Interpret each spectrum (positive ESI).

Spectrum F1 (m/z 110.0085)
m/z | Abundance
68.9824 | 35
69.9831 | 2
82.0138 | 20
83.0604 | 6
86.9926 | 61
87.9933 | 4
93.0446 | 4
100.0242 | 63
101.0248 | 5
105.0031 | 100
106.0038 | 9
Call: Reads as magnesium adduct ion (MgC3H4NO2+). Eluted at 0.2 min.

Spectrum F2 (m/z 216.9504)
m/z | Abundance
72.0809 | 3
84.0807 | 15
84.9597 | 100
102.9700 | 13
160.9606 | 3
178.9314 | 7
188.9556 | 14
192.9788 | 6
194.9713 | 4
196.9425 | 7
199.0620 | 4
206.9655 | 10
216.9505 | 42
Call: Likely inorganic or metal-containing ion. Eluted at 0.2 min.

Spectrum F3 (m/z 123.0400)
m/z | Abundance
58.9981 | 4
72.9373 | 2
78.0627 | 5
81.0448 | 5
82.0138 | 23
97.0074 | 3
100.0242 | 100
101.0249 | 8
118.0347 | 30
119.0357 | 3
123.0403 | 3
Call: Reads as magnesium adduct ion (MgC4H7N2O+). Eluted at 0.2 min.

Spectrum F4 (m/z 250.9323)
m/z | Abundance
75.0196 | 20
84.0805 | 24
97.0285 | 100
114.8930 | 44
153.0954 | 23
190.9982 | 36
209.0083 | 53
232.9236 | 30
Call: No confident match or formula. Eluted at 0.2 min.

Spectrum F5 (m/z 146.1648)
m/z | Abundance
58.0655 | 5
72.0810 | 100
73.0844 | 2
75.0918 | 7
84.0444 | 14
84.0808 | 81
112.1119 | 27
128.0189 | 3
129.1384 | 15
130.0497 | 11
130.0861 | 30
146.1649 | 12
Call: [M+H]+ of C7H19N3, probably spermidine, NCCCCNCCCN. Some main peaks are unassigned, so the spectrum may be mixed. Eluted at 0.2 min.

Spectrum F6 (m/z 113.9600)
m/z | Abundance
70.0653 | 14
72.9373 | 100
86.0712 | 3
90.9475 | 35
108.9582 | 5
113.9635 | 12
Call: Likely inorganic or metal-containing ion. Eluted at 0.2 min.

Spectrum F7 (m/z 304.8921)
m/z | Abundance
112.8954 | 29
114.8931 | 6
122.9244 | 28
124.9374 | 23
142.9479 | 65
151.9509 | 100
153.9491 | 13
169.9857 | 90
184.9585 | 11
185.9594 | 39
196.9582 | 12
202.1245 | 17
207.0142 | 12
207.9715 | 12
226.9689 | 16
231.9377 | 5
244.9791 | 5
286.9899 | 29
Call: Likely inorganic or metal-containing ion. Eluted at 0.2 min.

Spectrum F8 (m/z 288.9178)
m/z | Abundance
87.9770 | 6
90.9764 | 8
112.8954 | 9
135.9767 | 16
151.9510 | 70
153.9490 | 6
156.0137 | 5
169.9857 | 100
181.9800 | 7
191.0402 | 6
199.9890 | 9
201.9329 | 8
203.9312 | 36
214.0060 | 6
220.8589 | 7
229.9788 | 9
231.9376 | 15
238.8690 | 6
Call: Likely inorganic or metal-containing ion. Eluted at 0.2 min.

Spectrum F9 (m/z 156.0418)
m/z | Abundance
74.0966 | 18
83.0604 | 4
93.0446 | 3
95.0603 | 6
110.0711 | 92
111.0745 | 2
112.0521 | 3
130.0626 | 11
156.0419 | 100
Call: Likely inorganic or metal-containing ion. This scan alone may not settle the call. Eluted at 0.2 min.

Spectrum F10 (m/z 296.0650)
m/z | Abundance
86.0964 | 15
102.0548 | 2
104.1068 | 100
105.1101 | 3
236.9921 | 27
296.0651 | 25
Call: [M+K]+ of C8H20NO6P, probably Glycero-3-phosphocholine, C[N+](C)(C)CCOP(=O)([O-])OCC(O)CO. Class: Glycerophospholipids. Eluted at 0.3 min.
Annotated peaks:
296.0651 C8H20KNO6P+ precursor
236.9921 C5H11KO6P+ (piece *CCOP(=O)([O-])OCC(O)CO)
104.1068 C5H14NO+ choline
86.0964 C5H12N+
Structure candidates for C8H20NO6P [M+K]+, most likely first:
Glycero-3-phosphocholine, C[N+](C)(C)CCOP(=O)([O-])OCC(O)CO, p=0.87
none of these, p=0.13

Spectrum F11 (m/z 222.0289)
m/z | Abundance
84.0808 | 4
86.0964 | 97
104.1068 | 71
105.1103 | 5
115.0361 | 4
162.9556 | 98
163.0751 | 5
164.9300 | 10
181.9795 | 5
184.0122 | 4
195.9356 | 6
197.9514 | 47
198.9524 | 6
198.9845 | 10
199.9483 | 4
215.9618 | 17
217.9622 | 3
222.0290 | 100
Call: [M+K]+ of C5H14NO4P; best candidate, uncertain: Phosphocholine, C[N+](C)(C)CCOP(=O)([O-])O. Eluted at 0.3 min.
Annotated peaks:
222.0290 C5H14KNO4P+ precursor
162.9556 C2H5KO4P+ loss of C3H9N
104.1068 C5H14NO+ loss of KO3P
86.0964 C5H12N+ loss of H2KO4P
Structure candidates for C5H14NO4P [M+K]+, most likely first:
Phosphocholine, C[N+](C)(C)CCOP(=O)([O-])O, p=0.63
none of these, p=0.37

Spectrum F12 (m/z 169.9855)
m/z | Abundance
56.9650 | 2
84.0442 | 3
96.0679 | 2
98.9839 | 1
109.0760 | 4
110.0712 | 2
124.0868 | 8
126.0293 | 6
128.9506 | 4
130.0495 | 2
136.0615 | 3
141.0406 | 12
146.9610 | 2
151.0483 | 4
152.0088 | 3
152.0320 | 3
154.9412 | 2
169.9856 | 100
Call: Likely inorganic or metal-containing ion. This scan alone may not settle the call. Eluted at 0.3 min.

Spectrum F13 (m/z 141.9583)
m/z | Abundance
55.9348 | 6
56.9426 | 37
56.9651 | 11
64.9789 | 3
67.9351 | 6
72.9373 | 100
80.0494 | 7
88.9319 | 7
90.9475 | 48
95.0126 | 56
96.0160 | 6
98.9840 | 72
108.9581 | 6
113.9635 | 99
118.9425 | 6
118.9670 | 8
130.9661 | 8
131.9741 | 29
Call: Likely inorganic or metal-containing ion. Eluted at 0.3 min.

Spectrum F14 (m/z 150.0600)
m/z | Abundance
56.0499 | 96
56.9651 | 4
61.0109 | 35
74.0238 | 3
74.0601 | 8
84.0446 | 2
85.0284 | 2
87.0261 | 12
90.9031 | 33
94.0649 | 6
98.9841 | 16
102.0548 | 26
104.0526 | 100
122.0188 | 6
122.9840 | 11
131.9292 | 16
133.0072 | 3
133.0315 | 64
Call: Likely formula C5H11NO2S ([M+H]+, ion C5H12NO2S+). Class: Carboxylic acids and derivatives. Eluted at 0.3 min.
Annotated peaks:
133.0315 C5H9O2S+ loss of NH3
104.0526 C4H10NS+ loss of CH2O2
102.0548 C4H8NO2+ loss of CH4S
87.0261 C4H7S+ loss of CH5NO2
74.0601 C3H8NO+ loss of C2H4OS
61.0109 C2H5S+ loss of C3H7NO2
56.0499 C3H6N+ loss of C2H6O2S
Structure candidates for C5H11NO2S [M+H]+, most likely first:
Methionine, CSCCC(N)C(=O)O, p=0.14
none of these, p=0.86

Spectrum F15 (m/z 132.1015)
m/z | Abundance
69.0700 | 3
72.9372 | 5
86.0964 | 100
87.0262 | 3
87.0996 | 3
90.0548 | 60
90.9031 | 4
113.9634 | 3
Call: [M+H]+ of C6H13NO2; a weak lead is Leucine, CC(C)CC(N)C(=O)O or something close to it. Eluted at 0.4 min.
Annotated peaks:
90.0548 C3H8NO2+ loss of C3H6
86.0964 C5H12N+ loss of CH2O2
Structure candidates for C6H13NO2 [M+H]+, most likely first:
Leucine, CC(C)CC(N)C(=O)O, p=0.55
Isoleucine, CCC(C)C(N)C(=O)O, p=0.06
none of these, p=0.39

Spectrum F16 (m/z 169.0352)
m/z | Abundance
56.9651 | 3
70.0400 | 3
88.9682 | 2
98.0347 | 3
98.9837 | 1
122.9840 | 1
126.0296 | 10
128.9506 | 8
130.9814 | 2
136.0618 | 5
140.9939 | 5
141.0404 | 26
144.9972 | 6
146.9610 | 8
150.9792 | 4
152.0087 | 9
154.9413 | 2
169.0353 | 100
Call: [M+H]+ of C5H4N4O3, probably Uric acid, O=c1[nH]c(=O)c2[nH]c(O)nc2[nH]1. Class: Imidazopyrimidines. This scan alone may not settle the call. Eluted at 0.4 min.
Annotated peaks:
169.0353 C5H5N4O3+ precursor
141.0404 C4H5N4O2+ loss of CO
126.0296 C4H4N3O2+ loss of HNCO
98.0347 C3H4N3O+ loss of C2HNO2
Structure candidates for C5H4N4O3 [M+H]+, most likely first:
Uric acid, O=c1[nH]c(=O)c2[nH]c(O)nc2[nH]1, p=0.82
2,4-dihydro-1H-pyrazolo[4,3-d]pyrimidine-3,5,7-trione, O=c1[nH]c(=O)c2[nH][nH]c(=O)c2[nH]1, p=0.03
none of these, p=0.15

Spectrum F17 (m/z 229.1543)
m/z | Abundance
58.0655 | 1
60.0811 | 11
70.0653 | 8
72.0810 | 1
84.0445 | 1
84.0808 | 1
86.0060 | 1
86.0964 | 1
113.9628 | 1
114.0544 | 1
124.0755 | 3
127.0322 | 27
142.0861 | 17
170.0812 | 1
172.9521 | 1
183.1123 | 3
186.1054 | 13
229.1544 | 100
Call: Ion formula C11H21N2O3+; adduct and structure open. This scan alone may not settle the call. Eluted at 0.4 min.

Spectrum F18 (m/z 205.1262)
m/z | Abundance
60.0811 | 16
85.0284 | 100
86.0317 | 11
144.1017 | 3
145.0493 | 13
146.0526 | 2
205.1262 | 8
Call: Ion formula C9H18NO4+; adduct and structure open. What was isolated is the M+1 isotope of that ion. Eluted at 0.4 min.

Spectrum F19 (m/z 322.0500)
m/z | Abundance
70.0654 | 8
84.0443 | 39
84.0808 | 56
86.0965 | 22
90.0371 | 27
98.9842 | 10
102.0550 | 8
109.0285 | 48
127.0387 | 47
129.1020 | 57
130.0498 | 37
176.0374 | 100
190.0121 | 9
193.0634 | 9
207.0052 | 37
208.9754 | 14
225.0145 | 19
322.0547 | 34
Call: Small ions: 130.0498 C5H8NO3+, 127.0387 C6H7O3+, 109.0285 C6H5O2+, 102.0550 C4H8NO2+, 86.0965 C5H12N+, 84.0808 C5H10N+, 84.0443 C4H6NO+, 70.0654 C4H8N+. Possible markers: 86.0965 (leucine or isoleucine immonium), 84.0808 (lysine or pipecolate immonium), 84.0443 (glutamate or glutamine fragment). Eluted at 0.4 min.

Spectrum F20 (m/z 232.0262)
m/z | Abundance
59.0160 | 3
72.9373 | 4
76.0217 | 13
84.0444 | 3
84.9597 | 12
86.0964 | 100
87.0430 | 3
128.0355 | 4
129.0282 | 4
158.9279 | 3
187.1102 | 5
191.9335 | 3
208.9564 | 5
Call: Likely inorganic or metal-containing ion. This scan alone may not settle the call. Eluted at 0.4 min.

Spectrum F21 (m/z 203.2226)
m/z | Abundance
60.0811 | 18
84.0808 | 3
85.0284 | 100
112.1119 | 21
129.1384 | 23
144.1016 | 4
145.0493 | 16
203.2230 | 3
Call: Ion formula C10H27N4+; adduct and structure open. Some main peaks are unassigned, so the spectrum may be mixed. Eluted at 0.4 min.

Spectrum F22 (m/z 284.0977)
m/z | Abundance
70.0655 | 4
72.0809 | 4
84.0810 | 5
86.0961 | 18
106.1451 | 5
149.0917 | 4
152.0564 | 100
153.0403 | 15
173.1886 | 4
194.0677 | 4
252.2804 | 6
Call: [M+H]+ of C10H13N5O5; best candidate, uncertain: Guanosine, Nc1nc2c(ncn2C2OC(CO)C(O)C2O)c(=O)[nH]1. Class: Purine nucleosides. Eluted at 0.4 min.
Annotated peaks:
153.0403 C5H5N4O2+ loss of C5H9NO3
152.0564 C5H6N5O+ loss of C5H8O4
84.0810 C5H10N+
72.0809 C4H10N+
70.0655 C4H8N+
Structure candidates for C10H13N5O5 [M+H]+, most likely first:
Guanosine, Nc1nc2c(ncn2C2OC(CO)C(O)C2O)c(=O)[nH]1, p=0.65
none of these, p=0.35

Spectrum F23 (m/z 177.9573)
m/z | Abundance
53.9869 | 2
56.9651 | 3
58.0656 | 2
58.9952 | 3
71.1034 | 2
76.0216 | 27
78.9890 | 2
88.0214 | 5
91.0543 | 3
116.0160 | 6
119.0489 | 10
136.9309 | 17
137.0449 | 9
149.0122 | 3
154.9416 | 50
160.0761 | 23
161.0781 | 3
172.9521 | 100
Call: Likely inorganic or metal-containing ion. Eluted at 0.4 min.

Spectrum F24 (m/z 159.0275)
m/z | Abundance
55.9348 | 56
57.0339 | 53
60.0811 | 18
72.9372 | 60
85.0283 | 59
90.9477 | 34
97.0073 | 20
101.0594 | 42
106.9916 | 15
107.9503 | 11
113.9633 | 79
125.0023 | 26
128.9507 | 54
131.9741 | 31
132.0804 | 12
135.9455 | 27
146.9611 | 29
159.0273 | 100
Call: Likely inorganic or metal-containing ion. Eluted at 0.4 min.

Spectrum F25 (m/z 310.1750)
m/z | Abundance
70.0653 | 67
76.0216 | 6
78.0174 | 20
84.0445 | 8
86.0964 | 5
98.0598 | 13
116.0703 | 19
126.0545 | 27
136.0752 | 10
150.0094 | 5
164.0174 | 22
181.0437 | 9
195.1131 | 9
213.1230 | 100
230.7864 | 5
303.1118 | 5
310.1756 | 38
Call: [M+H]+ of C15H23N3O4; probably Pro-Pro-Pro, O=C(O)C1CCCN1C(=O)C1CCCN1C(=O)C1CCCN1 or a near isomer. Eluted at 0.4 min.
Annotated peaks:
310.1756 C15H24N3O4+ precursor
213.1230 C10H17N2O3+ loss of C5H7NO
195.1131 C10H15N2O2+ loss of C5H9NO2
136.0752 C8H10NO+ loss of C7H14N2O3
126.0545 C6H8NO2+ loss of C9H16N2O2
116.0703 C5H10NO2+ loss of C10H14N2O2
98.0598 C5H8NO+
86.0964 C5H12N+
84.0445 C4H6NO+
70.0653 C4H8N+
Structure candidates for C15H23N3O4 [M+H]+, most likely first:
Pro-Pro-Pro, O=C(O)C1CCCN1C(=O)C1CCCN1C(=O)C1CCCN1, p=0.76
none of these, p=0.24

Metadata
Sample origin: Mus musculus
Instrument: Q Exactive
Preparation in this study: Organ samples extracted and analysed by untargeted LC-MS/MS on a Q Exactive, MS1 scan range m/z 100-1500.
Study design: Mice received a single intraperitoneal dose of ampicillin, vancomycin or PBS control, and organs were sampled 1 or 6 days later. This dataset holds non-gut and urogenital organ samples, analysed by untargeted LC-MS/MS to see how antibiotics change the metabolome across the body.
Material: lung
Sex: female
Data set: ABX 3D Mouse Plates 22-28
